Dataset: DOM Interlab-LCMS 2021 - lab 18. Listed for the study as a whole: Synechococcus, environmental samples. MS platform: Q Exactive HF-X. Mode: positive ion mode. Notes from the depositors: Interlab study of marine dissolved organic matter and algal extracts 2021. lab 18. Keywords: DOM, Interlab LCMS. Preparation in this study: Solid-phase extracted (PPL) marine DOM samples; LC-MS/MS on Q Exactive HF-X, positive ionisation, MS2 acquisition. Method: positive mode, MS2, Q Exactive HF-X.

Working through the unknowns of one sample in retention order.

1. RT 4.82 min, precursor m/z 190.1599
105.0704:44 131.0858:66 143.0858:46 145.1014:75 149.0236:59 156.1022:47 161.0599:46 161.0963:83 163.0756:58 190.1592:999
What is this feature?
Tentative composition C13H20N+.

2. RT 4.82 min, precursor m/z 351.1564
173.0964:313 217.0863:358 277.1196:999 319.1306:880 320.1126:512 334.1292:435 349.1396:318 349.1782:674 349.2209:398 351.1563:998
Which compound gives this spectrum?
Tentative composition C17H23N2O6+. A better scan would help confirm this.
Peak assignments: 173.0964: C12H13O+; 217.0863: C13H13O3+; 277.1196: C14H17N2O4+ (C3H6O2 lost); 319.1306: C16H19N2O5+ (CH4O lost); 320.1126: C16H18NO6+ (CH5N lost); 334.1292: C17H20NO6+ (NH3 lost); 351.1563: C17H23N2O6+ precursor

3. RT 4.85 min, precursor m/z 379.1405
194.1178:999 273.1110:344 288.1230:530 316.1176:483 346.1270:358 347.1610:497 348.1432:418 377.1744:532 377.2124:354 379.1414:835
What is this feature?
Tentative composition C19H23O8+.

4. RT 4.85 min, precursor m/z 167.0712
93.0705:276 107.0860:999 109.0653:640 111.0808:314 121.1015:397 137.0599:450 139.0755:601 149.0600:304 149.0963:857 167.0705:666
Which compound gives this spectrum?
Likely formula C9H10O3 ([M+H]+, ion C9H11O3+).
Peak assignments: 93.0705: C7H9+ (C2H2O3 lost); 109.0653: C7H9O+ (C2H2O2 lost); 111.0808: C7H11O+ (C2O2 lost); 137.0599: C8H9O2+ (CH2O lost); 139.0755: C8H11O2+ (CO lost); 149.0600: C9H9O2+ (H2O lost); 167.0705: C9H11O3+ precursor

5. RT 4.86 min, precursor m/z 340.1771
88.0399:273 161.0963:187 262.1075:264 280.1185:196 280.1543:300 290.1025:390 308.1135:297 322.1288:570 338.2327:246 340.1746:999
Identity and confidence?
Tentative composition C17H26NO6+.
Peak assignments: 88.0399: C3H6NO2+; 161.0963: C11H13O+; 262.1075: C14H16NO4+ (C3H10O2 lost); 280.1185: C14H18NO5+ (C3H8O lost); 280.1543: C15H22NO4+ (C2H4O2 lost); 340.1746: C17H26NO6+ precursor

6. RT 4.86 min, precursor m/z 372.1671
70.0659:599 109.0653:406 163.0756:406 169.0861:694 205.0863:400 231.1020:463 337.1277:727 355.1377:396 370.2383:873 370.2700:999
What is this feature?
Ion formula C17H26NO8+; adduct and structure open.
Peak assignments: 109.0653: C7H9O+; 163.0756: C10H11O2+; 169.0861: C9H13O3+; 205.0863: C12H13O3+; 231.1020: C14H15O3+; 337.1277: C17H21O7+ (H2O + NH3 lost); 355.1377: C17H23O8+ (NH3 lost)

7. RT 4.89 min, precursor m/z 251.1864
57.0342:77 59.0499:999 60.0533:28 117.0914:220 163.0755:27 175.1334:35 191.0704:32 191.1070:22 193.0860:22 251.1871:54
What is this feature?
[M+H]+ of C12H26O5; best candidate, uncertain: Tetrapropylene glycol, CC(O)COC(C)COC(C)COC(C)CO. Class: Organooxygen compounds.
Structure candidates for C12H26O5 [M+H]+, most likely first: Tetrapropylene glycol, CC(O)COC(C)COC(C)COC(C)CO, p=0.51; CC(O)COCC(C)OC(C)COCC(C)O, p=0.07; 1-[2-[2-(2-hydroxypropoxy)propoxy]propoxy]propan-2-ol, CC(O)COCC(C)OCC(C)OCC(C)O, p=0.06; 3-[3-[3-(3-hydroxypropoxy)propoxy]propoxy]propan-1-ol, OCCCOCCCOCCCOCCCO, p=0.04; none of these, p=0.32
Peak assignments: 57.0342: C3H5O+; 59.0499: C3H7O+; 117.0914: C6H13O2+; 251.1871: C12H27O5+ precursor

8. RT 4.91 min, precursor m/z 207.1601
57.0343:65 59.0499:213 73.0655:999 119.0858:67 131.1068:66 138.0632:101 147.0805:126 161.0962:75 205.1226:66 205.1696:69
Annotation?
Likely formula C10H22O4 ([M+H]+, ion C10H23O4+). Class: Organooxygen compounds.
Structure candidates for C10H22O4 [M+H]+, most likely first: COCC(C)OCC(C)OCC(C)O, p=0.18; 2-[2-(2-methoxypropoxy)propoxy]propan-1-ol, COC(C)COC(C)COC(C)CO, p=0.05; none of these, p=0.77
Peak assignments: 57.0343: C3H5O+; 59.0499: C3H7O+; 73.0655: C4H9O+; 119.0858: C9H11+ (CH12O4 lost); 131.1068: C7H15O2+ (C3H8O2 lost)

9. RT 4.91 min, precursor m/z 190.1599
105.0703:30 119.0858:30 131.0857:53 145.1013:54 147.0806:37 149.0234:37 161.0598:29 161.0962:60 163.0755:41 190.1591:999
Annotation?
Tentative composition C13H20N+.

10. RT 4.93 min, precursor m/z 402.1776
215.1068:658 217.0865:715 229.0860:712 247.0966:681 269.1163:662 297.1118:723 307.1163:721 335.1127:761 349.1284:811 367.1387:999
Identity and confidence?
Tentative composition C18H28NO9+.
Peak assignments: 215.1068: C14H15O2+; 217.0865: C13H13O3+; 335.1127: C17H19O7+ (CH9NO2 lost); 349.1284: C18H21O7+ (2 H2O + NH3 lost); 367.1387: C18H23O8+ (H2O + NH3 lost)

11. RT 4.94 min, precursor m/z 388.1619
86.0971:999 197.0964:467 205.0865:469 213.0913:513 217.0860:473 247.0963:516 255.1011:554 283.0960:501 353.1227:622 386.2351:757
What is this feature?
Tentative composition C17H26NO9+. A better scan would help confirm this.
Peak assignments: 197.0964: C14H13O+; 205.0865: C12H13O3+; 213.0913: C14H13O2+; 247.0963: C14H15O4+; 255.1011: C16H15O3+; 353.1227: C17H21O8+ (H2O + NH3 lost)

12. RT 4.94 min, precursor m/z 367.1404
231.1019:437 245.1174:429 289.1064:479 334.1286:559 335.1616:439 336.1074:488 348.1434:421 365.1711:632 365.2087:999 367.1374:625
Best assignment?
Likely formula C18H22O8 ([M+H]+, ion C18H23O8+).
Peak assignments: 231.1019: C14H15O3+; 245.1174: C15H17O3+; 289.1064: C16H17O5+ (C2H6O3 lost); 367.1374: C18H23O8+ precursor

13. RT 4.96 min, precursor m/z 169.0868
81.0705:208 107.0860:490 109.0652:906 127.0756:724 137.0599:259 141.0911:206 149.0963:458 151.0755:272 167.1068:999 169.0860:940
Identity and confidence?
Likely formula C9H12O3 ([M+H]+, ion C9H13O3+).
Structure candidates for C9H12O3 [M+H]+, most likely first: methylhexahydrophthalic anhydride, CC12CCCCC1C(=O)OC2=O, p=0.10; (6-methyl-4,5-dihydrooxepin-3-yl) acetate, CC(=O)OC1=COC=C(C)CC1, p=0.03; none of these, p=0.87
Peak assignments: 81.0705: C6H9+ (C3H4O3 lost); 107.0860: C8H11+ (CH2O3 lost); 109.0652: C7H9O+ (C2H4O2 lost); 127.0756: C7H11O2+ (C2H2O lost); 137.0599: C8H9O2+ (CH4O lost); 141.0911: C8H13O2+ (CO lost); 151.0755: C9H11O2+ (H2O lost); 169.0860: C9H13O3+ precursor

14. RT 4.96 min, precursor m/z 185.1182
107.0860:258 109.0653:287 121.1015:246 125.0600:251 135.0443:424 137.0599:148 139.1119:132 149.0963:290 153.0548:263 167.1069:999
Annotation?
Likely formula C10H16O3 ([M+H]+, ion C10H17O3+). A better scan would help confirm this.
Peak assignments: 107.0860: C8H11+ (C2H6O3 lost); 109.0653: C7H9O+ (C3H8O2 lost); 121.1015: C9H13+ (CH2O2 + H2O lost); 125.0600: C7H9O2+ (C3H8O lost); 137.0599: C8H9O2+ (C2H8O lost); 139.1119: C9H15O+ (CH2O2 lost); 149.0963: C10H13O+ (2 H2O lost); 167.1069: C10H15O2+ (H2O lost)

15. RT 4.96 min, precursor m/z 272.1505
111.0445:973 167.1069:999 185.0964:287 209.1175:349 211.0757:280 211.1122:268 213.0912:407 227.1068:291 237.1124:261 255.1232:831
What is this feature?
Likely formula C13H18O5 ([M+NH4]+, ion C13H22NO5+).
Peak assignments: 111.0445: C6H7O2+; 167.1069: C10H15O2+; 209.1175: C12H17O3+ (CH5NO2 lost); 237.1124: C13H17O4+ (H2O + NH3 lost); 255.1232: C13H19O5+ (NH3 lost)
